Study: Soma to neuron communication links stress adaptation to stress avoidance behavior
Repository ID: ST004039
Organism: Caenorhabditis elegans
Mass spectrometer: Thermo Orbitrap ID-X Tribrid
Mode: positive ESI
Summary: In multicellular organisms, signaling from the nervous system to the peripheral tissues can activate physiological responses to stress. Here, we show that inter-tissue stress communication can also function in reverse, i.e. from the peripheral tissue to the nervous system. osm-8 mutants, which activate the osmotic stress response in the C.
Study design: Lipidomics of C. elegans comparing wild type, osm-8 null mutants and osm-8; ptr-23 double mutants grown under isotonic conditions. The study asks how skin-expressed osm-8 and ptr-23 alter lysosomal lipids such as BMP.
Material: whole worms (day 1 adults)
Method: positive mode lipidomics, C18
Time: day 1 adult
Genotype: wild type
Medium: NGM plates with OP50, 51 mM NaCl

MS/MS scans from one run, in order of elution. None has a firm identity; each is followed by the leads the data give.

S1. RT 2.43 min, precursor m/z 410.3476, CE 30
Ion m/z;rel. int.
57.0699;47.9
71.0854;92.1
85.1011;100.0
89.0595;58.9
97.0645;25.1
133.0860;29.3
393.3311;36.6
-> Tentatively 2-[2-[2-[2-(2-undecoxyethoxy)ethoxy]ethoxy]ethoxy]ethanol, CCCCCCCCCCCOCCOCCOCCOCCOCCO or a related isomer (C21H44O6, [M+NH4]+). Class: Organooxygen compounds. Estimated probability 0.53. The spectrum may be mixed.
Annotated peaks: m/z 97.0645 C6H9O+; m/z 85.1011 C6H13+; m/z 71.0854 C5H11+; m/z 57.0699 C4H9+
Structure candidates for C21H44O6 [M+NH4]+, most likely first: 2-[2-[2-[2-(2-undecoxyethoxy)ethoxy]ethoxy]ethoxy]ethanol, CCCCCCCCCCCOCCOCCOCCOCCOCCO 53%; CC(C)CCCCCCCCOCCOCCOCCOCCOCCO 6%; CCCCCCCC(C)CCOCCOCCOCCOCCOCCO 5%; CCC(C)CCCCCCCOCCOCCOCCOCCOCCO 5%; not listed 31%

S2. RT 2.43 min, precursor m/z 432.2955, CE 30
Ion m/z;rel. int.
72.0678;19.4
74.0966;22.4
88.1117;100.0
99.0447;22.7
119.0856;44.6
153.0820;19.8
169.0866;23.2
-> Tentative composition C22H42NO7+. This scan alone may not settle the call. Estimated probability 0.71. The spectrum may be mixed.
Annotated peaks: m/z 169.0866 C9H13O3+; m/z 119.0856 C9H11+; m/z 99.0447 C5H7O2+; m/z 88.1117 C5H14N+; m/z 74.0966 C4H12N+

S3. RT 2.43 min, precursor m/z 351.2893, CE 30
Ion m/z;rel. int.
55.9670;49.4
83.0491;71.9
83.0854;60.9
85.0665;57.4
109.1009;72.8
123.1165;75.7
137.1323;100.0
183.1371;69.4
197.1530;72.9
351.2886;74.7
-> Tentative composition C22H39O3+. Estimated probability 0.81. The spectrum may be mixed.
Annotated peaks: m/z 351.2886 C22H39O3+ (precursor); m/z 197.1530 C12H21O2+; m/z 183.1371 C11H19O2+; m/z 137.1323 C10H17+; m/z 123.1165 C9H15+; m/z 109.1009 C8H13+; m/z 83.0854 C6H11+; m/z 83.0491 C5H7O+
Structure candidates for C22H38O3 [M+H]+, most likely first: 3,7-dimethylocta-1,6-dien-3-yl 3-oxododecanoate, C=CC(C)(CCC=C(C)C)OC(=O)CC(=O)CCCCCCCCC 8%; C=CC(C)(CCC=C(C)C)OC(=O)CC1(C)CCC(C(C)C)C(O)C1 4%; Tornabeatin A, CCCCCCC=CCCCCCCCC=C1CC(C)(CO)OC1=O 3%; [(1E)-3,7-dimethylocta-1,6-dienyl] 3-oxododecanoate, CCCCCCCCCC(=O)CC(=O)OC=CC(C)CCC=C(C)C 3%; not listed 82%
